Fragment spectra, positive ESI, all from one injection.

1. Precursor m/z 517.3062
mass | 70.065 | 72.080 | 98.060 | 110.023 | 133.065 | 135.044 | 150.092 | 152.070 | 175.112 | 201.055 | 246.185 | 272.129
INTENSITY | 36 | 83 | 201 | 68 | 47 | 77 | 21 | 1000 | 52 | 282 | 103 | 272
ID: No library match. Ranked ion formulas (unconfirmed): C32H41N2O4+, score 0.56. The first would be C32H40N2O4 as [M+H]+. Under C32H41N2O4+: peaks explained: 246.185 C16H24NO+, 201.055 C12H9O3+, 152.070 C8H10NO2+, 135.044 C8H7O2+, 133.065 C9H9O+, 110.023 C5H4NO2+, 98.060 C5H8NO+, 72.080 C4H10N+. RT = 12.6 min

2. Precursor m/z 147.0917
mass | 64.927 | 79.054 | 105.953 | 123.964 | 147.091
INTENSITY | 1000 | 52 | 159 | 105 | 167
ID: The ion is C9H11N2+. A better scan would help confirm this. Some main peaks are unassigned, so the spectrum may be mixed. RT = 12.7 min

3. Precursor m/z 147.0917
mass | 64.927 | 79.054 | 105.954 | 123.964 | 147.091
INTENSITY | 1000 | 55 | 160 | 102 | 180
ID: The ion is C9H11N2+. A better scan would help confirm this. Some main peaks are unassigned, so the spectrum may be mixed. RT = 12.6 min

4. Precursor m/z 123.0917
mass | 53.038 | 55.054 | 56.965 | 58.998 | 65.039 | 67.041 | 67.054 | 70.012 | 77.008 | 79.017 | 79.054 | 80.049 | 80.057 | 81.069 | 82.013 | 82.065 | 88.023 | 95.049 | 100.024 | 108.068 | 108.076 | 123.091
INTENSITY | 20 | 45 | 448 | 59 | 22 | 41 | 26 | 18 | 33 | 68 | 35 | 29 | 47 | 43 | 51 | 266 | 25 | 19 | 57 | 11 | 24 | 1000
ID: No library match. Formula: undetermined. Fragments with one fitting formula: 82.065 C5H8N+, 81.069 C6H9+, 80.049 C5H6N+, 79.054 C6H7+, 67.054 C5H7+, 55.054 C4H7+. RT = 12.7 min

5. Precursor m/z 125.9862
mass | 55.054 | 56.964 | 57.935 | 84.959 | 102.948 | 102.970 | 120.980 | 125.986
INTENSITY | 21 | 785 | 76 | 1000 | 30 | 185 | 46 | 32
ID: Likely calcium adduct ion: CaC3H4NO2+. (p = 0.65). RT = 12.7 min

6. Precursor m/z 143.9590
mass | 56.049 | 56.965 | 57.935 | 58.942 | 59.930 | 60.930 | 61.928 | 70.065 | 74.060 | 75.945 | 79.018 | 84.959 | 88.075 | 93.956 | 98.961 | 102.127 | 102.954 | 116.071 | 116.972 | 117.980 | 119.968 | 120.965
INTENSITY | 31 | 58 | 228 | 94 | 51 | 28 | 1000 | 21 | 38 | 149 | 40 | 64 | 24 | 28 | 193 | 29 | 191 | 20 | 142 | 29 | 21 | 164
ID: Likely inorganic or metal-containing ion. (p = 0.80). RT = 12.6 min

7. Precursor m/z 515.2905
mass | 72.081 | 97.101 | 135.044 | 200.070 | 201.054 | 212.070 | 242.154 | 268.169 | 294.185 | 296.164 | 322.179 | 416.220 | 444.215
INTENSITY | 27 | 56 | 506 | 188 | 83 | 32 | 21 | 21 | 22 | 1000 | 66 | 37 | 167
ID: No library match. Ranked ion formulas (unconfirmed): C32H39N2O4+, score 0.59. The first would be C32H38N2O4 as [M+H]+. Under C32H39N2O4+: peaks explained: 444.215 C28H30NO4+, 322.179 C21H24NO2+, 296.164 C19H22NO2+, 201.054 C12H9O3+, 200.070 C12H10NO2+, 135.044 C8H7O2+, 97.101 C7H13+. RT = 12.7 min

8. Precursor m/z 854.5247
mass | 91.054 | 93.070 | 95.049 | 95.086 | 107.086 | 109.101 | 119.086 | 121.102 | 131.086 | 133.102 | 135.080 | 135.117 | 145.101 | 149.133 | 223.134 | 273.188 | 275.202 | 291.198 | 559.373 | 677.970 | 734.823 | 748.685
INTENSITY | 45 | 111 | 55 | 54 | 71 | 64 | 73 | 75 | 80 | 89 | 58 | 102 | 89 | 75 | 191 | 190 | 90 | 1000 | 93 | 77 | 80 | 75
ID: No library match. Formula: undetermined. Fragments with one fitting formula: 145.101 C11H13+, 135.080 C9H11O+, 131.086 C10H11+, 109.101 C8H13+, 95.049 C6H7O+, 93.070 C7H9+. RT = 12.6 min

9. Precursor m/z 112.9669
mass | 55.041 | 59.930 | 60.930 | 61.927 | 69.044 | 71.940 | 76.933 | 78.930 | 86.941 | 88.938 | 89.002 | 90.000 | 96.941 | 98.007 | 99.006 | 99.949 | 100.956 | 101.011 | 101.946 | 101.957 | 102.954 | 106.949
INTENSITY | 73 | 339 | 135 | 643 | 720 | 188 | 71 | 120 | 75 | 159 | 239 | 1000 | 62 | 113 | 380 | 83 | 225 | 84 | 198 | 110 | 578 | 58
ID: Likely inorganic or metal-containing ion. (p = 0.80). RT = 12.7 min

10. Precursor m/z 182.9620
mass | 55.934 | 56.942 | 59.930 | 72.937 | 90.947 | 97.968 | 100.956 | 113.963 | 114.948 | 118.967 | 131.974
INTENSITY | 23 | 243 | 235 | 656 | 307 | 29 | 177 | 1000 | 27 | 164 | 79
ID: Likely inorganic or metal-containing ion. (p = 0.80). RT = 12.6 min

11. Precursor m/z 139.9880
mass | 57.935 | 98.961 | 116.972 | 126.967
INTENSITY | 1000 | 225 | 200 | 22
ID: Likely inorganic or metal-containing ion. (p = 0.80). RT = 12.7 min

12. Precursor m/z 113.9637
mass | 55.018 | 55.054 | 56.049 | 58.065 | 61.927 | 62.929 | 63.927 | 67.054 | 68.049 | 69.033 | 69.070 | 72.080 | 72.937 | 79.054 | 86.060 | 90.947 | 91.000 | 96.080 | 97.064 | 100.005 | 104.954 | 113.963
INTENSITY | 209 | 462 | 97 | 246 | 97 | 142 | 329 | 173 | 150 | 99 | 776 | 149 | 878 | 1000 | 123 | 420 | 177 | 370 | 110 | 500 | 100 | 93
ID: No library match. Formula: undetermined. RT = 12.7 min

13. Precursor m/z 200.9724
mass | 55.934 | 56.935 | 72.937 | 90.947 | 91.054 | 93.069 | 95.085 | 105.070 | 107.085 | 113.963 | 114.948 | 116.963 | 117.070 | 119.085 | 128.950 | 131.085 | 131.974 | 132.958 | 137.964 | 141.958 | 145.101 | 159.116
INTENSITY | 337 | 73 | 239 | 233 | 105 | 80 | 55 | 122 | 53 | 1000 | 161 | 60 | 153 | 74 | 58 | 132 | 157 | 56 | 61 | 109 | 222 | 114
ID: Likely iron adduct ion: FeC5H7NO4+. (p = 0.96). RT = 12.6 min

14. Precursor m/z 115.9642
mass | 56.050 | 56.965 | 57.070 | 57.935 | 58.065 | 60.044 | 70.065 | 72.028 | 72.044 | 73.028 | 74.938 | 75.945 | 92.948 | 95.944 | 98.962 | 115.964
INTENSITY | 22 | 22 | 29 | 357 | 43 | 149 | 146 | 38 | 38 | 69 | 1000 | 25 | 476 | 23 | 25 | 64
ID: Likely nickel adduct ion: NiC2H4NO+. (p = 0.86). RT = 12.6 min

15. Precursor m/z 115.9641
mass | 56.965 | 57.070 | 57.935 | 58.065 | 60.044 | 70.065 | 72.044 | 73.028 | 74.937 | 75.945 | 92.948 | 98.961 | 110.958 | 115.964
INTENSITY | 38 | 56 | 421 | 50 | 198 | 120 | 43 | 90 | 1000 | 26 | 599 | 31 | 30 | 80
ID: Likely nickel adduct ion: NiC2H4NO+. (p = 0.86). RT = 12.6 min

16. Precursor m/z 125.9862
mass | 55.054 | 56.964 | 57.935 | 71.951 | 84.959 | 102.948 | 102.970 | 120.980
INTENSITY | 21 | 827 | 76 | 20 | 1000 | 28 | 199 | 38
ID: Likely calcium adduct ion: CaC3H4NO2+. (p = 0.65). RT = 12.6 min

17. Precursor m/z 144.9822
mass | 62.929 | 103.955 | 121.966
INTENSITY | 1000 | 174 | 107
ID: Likely inorganic or metal-containing ion. (p = 0.80). RT = 12.7 min

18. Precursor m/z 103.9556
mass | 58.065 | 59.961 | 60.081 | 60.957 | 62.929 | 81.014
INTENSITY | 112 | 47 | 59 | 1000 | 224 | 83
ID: Likely inorganic or metal-containing ion. (p = 0.80). RT = 12.7 min

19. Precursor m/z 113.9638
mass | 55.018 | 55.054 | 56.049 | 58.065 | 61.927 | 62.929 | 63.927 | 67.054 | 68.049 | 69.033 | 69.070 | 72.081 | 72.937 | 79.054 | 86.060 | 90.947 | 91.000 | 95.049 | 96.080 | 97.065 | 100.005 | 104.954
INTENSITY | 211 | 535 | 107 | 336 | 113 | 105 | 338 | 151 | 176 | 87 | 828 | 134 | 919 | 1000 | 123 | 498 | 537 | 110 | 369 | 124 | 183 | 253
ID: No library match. Formula: undetermined. RT = 12.6 min

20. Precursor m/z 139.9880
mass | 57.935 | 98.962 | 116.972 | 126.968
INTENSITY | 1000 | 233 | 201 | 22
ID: Likely inorganic or metal-containing ion. (p = 0.80). RT = 12.6 min

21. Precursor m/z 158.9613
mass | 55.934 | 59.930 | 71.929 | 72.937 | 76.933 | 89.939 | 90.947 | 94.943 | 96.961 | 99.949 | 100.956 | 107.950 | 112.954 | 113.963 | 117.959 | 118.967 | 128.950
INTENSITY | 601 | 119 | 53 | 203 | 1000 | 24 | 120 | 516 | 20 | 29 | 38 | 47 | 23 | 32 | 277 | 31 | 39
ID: Likely inorganic or metal-containing ion. (p = 0.80). RT = 12.7 min

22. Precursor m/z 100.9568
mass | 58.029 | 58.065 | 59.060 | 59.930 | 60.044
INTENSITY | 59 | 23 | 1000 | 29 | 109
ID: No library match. Formula: undetermined. RT = 12.7 min

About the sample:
Organism or sample type: Piper arboreum
Study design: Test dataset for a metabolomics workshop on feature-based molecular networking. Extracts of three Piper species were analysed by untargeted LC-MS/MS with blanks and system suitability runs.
Sample metadata: method: Orbitrap ID-X, LC-MS/MS
Project: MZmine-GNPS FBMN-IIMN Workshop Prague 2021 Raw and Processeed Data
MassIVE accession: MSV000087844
